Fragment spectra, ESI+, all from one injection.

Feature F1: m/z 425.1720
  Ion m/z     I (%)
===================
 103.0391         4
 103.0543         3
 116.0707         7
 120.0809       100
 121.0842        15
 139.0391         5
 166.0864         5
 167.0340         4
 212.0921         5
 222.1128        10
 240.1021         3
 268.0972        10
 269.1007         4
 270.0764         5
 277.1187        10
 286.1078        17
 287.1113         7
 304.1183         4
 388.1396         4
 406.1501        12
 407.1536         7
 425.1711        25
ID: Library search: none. No formula scored well. Fragments with one fitting formula: 120.0809 C8H10N+, 116.0707 C5H10NO2+. Often a marker: 120.0809 (phenylalanine immonium); isomers are possible. It comes off at 182 s.

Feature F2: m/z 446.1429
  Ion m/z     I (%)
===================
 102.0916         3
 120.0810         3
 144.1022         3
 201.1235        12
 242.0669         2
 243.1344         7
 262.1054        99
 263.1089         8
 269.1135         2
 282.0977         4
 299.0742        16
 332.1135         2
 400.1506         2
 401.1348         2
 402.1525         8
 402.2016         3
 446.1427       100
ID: Best ion formula, uncertain: C20H25NNaO9+. It comes off at 186 s.
Peak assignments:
m/z 446.1427 C20H25NNaO9+ precursor
m/z 402.1525 C19H25NNaO7+ (CO2 lost)
m/z 299.0742 C11H16NaO8+
m/z 262.1054 C12H17NNaO4+
m/z 243.1344 C14H20NaO2+

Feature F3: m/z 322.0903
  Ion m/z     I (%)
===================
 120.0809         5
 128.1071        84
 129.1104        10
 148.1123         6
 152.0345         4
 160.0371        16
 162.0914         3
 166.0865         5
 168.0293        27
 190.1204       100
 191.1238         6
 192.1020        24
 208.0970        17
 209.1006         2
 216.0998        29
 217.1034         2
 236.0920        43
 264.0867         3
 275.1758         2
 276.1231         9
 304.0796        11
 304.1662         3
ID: Best ion formula, uncertain: C15H16NO7+. A better scan would help confirm this. It comes off at 186 s.

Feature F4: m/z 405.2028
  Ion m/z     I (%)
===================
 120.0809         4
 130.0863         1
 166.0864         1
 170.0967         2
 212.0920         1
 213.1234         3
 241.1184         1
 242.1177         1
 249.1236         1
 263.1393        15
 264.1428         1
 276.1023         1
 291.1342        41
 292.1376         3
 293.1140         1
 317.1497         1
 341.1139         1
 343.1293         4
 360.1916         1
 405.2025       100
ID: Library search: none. Formula candidates: C21H29N2O6+ (88% of fragment height). Fragments with one fitting formula: 120.0809 C8H10N+. It comes off at 194 s.

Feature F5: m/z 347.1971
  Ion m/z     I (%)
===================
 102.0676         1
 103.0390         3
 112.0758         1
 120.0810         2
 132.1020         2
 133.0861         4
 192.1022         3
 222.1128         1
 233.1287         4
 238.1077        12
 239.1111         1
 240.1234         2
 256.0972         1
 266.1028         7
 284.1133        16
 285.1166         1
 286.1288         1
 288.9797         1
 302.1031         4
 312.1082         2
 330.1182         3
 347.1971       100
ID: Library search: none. No formula scored well. Fragments with one fitting formula: 120.0810 C8H10N+, 103.0390 C4H7O3+. It comes off at 194 s.

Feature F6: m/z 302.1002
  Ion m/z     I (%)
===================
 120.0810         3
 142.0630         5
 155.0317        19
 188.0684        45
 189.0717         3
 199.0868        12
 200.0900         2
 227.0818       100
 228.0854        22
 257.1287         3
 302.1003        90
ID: Composition C14H17NNaO5+; not identified further. A better scan would help confirm this. It comes off at 200 s.

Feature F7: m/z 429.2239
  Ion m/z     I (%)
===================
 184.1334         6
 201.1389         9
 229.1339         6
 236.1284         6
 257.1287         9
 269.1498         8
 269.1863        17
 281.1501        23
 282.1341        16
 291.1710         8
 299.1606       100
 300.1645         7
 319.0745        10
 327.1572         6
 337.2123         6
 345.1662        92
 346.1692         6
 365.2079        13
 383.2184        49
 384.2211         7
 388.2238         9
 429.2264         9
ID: Likely formula C20H32N2O8 ([M+H]+, ion C20H33N2O8+). Likely class: Carboxylic acids and derivatives. It comes off at 201 s.
Peak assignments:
m/z 429.2264 C20H33N2O8+ precursor
m/z 383.2184 C19H31N2O6+ (CH2O2 lost)
m/z 365.2079 C19H29N2O5+ (CH2O2 + H2O lost)
m/z 345.1662 C15H25N2O7+ (C5H8O lost)
m/z 337.2123 C18H29N2O4+ (C2H4O4 lost)
m/z 327.1572 C15H23N2O6+
m/z 299.1606 C14H23N2O5+
m/z 291.1710 C16H23N2O3+
m/z 282.1341 C14H20NO5+
m/z 281.1501 C14H21N2O4+
m/z 269.1863 C14H25N2O3+
m/z 269.1498 C13H21N2O4+
m/z 236.1284 C13H18NO3+
m/z 229.1339 C14H17N2O+
m/z 201.1389 C13H17N2+
m/z 184.1334 C10H18NO2+

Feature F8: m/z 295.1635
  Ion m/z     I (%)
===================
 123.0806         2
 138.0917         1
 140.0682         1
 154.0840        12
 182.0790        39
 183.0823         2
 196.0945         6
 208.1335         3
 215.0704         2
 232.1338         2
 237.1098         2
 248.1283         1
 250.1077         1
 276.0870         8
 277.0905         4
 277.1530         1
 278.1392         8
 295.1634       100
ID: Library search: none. Formula candidates: C13H24N2NaO4+ (59% of fragment height). It comes off at 211 s.

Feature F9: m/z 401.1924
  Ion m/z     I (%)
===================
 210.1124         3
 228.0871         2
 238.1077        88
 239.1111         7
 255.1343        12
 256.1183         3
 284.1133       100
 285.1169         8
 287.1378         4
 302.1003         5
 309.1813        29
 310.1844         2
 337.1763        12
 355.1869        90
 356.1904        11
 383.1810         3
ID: Best ion formula, uncertain: C21H30NaO6+. This ion alone may not settle the call. Much of the strong signal is not assigned to this ion. It comes off at 217 s.

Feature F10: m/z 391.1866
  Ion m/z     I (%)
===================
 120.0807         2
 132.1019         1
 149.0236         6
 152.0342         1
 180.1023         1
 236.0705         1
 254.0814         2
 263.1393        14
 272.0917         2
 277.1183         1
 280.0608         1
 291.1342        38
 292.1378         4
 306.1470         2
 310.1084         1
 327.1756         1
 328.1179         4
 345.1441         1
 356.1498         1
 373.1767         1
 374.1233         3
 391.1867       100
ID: Best ion formula, uncertain: C20H27N2O6+. It comes off at 220 s.
Peak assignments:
m/z 391.1867 C20H27N2O6+ precursor
m/z 328.1179 C18H18NO5+ (C2H9NO lost)
m/z 291.1342 C15H19N2O4+
m/z 272.0917 C15H14NO4+
m/z 263.1393 C14H19N2O3+
m/z 149.0236 C8H5O3+
m/z 120.0807 C8H10N+

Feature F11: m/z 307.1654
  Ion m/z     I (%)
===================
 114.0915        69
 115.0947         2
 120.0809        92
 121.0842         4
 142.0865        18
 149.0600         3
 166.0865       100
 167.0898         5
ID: Tentatively Acetyl-valyl-phenylalanine, CC(=O)NC(C(=O)NC(Cc1ccccc1)C(=O)O)C(C)C or a related isomer (C16H22N2O4, [M+H]+). It comes off at 227 s.
Structure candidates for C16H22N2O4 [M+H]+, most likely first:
Acetyl-valyl-phenylalanine, CC(=O)NC(C(=O)NC(Cc1ccccc1)C(=O)O)C(C)C 0.53
other 0.47
Peak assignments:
m/z 166.0865 C9H12NO2+
m/z 142.0865 C7H12NO2+
m/z 120.0809 C8H10N+
m/z 114.0915 C6H12NO+

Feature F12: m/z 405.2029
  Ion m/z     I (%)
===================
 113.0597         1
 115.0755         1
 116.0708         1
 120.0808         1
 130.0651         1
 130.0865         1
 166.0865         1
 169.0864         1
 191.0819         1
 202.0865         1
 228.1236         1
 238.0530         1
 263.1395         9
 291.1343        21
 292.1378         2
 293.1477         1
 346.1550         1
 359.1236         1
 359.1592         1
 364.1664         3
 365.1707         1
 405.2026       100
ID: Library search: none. No formula scored well. Fragments with one fitting formula: 120.0808 C8H10N+, 116.0708 C5H10NO2+. It comes off at 236 s.

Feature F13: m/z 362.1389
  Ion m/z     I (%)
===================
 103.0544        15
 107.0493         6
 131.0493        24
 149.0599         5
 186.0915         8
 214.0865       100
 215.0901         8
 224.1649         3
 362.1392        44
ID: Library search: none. Formula candidates: C14H24N3O6S+ (100% of fragment height). Fragments with one fitting formula: 103.0544 C8H7+. It comes off at 238 s.

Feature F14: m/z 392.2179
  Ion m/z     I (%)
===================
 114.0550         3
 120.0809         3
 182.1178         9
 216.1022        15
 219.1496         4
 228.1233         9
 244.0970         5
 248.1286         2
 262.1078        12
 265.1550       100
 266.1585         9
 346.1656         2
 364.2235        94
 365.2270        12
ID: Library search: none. Formula candidates: C20H30N3O5+ (89% of fragment height). Mass differences fit CO to 364.2235. It comes off at 260 s.

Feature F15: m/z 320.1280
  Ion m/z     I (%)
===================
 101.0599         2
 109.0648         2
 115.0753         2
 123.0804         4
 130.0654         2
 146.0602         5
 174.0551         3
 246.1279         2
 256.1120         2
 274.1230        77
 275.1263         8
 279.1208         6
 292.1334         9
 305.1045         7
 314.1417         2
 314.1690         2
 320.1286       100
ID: Likely formula C20H17NO3 ([M+H]+, ion C20H18NO3+). It comes off at 322 s.
Peak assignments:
m/z 320.1286 C20H18NO3+ precursor
m/z 292.1334 C19H18NO2+ (CO lost)
m/z 274.1230 C19H16NO+ (CH2O2 lost)
m/z 146.0602 C9H8NO+
m/z 123.0804 C8H11O+

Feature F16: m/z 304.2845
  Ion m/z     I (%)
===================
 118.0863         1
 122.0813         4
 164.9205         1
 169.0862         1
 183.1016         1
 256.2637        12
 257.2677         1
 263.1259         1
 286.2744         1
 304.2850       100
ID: Tentatively N,N-bis(2-hydroxyethyl)tridecan-1-amine oxide, CCCCCCCCCCCCC[N+]([O-])(CCO)CCO or a related isomer (C17H37NO3, [M+H]+). Likely class: Organonitrogen compounds. It comes off at 367 s.
Structure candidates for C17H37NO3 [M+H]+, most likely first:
N,N-bis(2-hydroxyethyl)tridecan-1-amine oxide, CCCCCCCCCCCCC[N+]([O-])(CCO)CCO 0.68
other 0.32
Peak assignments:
m/z 304.2850 C17H38NO3+ precursor
m/z 286.2744 C17H36NO2+ (H2O lost)
m/z 256.2637 C16H34NO+ (CH4O2 lost)
m/z 122.0813 C4H12NO3+
m/z 118.0863 C5H12NO2+

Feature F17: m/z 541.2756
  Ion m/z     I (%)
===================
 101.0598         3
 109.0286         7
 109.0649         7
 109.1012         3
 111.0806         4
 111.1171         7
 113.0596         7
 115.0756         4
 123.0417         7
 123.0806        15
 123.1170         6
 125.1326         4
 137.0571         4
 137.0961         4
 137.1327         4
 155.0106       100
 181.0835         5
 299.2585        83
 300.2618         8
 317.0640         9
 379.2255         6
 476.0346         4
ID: Best ion formula, uncertain: C24H46O11P+. This ion alone may not settle the call. It comes off at 418 s.
Peak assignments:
m/z 379.2255 C18H36O6P+
m/z 317.0640 C9H18O10P+
m/z 299.2585 C18H35O3+
m/z 155.0106 C3H8O5P+
m/z 123.1170 C9H15+
m/z 123.0806 C8H11O+
m/z 115.0756 C6H11O2+
m/z 113.0596 C6H9O2+
m/z 111.1171 C8H15+
m/z 111.0806 C7H11O+
m/z 109.0649 C7H9O+
m/z 109.0286 C6H5O2+

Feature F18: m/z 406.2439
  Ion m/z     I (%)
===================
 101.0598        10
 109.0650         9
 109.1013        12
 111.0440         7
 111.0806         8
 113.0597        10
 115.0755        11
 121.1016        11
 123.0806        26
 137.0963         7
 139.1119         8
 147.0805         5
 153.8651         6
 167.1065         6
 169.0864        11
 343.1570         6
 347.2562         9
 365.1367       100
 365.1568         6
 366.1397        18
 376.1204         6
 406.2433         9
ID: Best ion formula, uncertain: C19H36NO8+. A better scan would help confirm this. It comes off at 450 s.

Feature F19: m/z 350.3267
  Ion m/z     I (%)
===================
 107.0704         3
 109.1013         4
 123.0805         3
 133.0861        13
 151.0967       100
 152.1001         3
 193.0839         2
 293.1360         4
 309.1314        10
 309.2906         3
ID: Best ion formula, uncertain: C19H44NO4+. It comes off at 486 s.
Structure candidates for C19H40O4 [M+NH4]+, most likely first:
2-[2-(2-tridecoxyethoxy)ethoxy]ethanol, CCCCCCCCCCCCCOCCOCCOCCO 0.29
2-[2-[2-(11-methyldodecoxy)ethoxy]ethoxy]ethanol, CC(C)CCCCCCCCCCOCCOCCOCCO 0.05
2-[2-(2-tridecan-2-yloxyethoxy)ethoxy]ethanol, CCCCCCCCCCCC(C)OCCOCCOCCO 0.04
other 0.62
Peak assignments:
m/z 151.0967 C6H15O4+
m/z 109.1013 C8H13+

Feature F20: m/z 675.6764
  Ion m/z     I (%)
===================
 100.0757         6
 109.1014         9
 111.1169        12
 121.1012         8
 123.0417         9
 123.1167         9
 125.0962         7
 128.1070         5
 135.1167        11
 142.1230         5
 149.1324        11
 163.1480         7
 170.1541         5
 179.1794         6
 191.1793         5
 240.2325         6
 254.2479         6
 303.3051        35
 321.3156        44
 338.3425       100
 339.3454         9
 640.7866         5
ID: Tentatively the lipid FA 22:1 amide (C22H43NO, [2M+H]+). This ion alone may not settle the call. It comes off at 535 s.
Peak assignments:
m/z 338.3425 C22H44NO+
m/z 321.3156 C22H41O+
m/z 303.3051 C22H39+
m/z 254.2479 C16H32NO+
m/z 240.2325 C15H30NO+
m/z 191.1793 C14H23+
m/z 179.1794 C13H23+
m/z 170.1541 C10H20NO+
m/z 163.1480 C12H19+
m/z 149.1324 C11H17+
m/z 142.1230 C8H16NO+
m/z 135.1167 C10H15+
m/z 128.1070 C7H14NO+
m/z 125.0962 C8H13O+
m/z 123.1167 C9H15+
m/z 121.1012 C9H13+
m/z 111.1169 C8H15+
m/z 109.1014 C8H13+
m/z 100.0757 C5H10NO+

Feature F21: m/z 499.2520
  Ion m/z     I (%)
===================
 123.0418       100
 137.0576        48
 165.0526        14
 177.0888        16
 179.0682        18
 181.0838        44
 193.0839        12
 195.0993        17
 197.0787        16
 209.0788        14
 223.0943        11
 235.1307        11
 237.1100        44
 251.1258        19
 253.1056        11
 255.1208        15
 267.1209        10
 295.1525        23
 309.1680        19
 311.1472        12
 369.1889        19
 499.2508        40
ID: Best ion formula, uncertain: C23H40NaO10+. A better scan would help confirm this. It comes off at 631 s.
Peak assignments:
m/z 499.2508 C23H40NaO10+ precursor
m/z 369.1889 C17H30NaO7+
m/z 311.1472 C14H24NaO6+
m/z 309.1680 C15H26NaO5+
m/z 295.1525 C14H24NaO5+
m/z 267.1209 C12H20NaO5+
m/z 255.1208 C11H20NaO5+
m/z 253.1056 C11H18NaO5+
m/z 251.1258 C12H20NaO4+
m/z 237.1100 C11H18NaO4+
m/z 235.1307 C12H20NaO3+
m/z 223.0943 C10H16NaO4+
m/z 209.0788 C9H14NaO4+
m/z 197.0787 C8H14NaO4+
m/z 195.0993 C9H16NaO3+
m/z 193.0839 C9H14NaO3+
m/z 181.0838 C8H14NaO3+
m/z 179.0682 C8H12NaO3+
m/z 177.0888 C9H14NaO2+
m/z 165.0526 C7H10NaO3+
m/z 137.0576 C6H10NaO2+
m/z 123.0418 C5H8NaO2+

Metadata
Source: Actinobacteria bacterium OV320
Mass spectrometer: Q Exactive
Sample metadata: material: culture supernatant; extract: methanol-water (1:1); medium: R2A; method: C18 reverse phase, positive mode, Q Exactive; strain: Actinobacteria bacterium OV320
Project: Populus trees 153 microbial isolates
Accession: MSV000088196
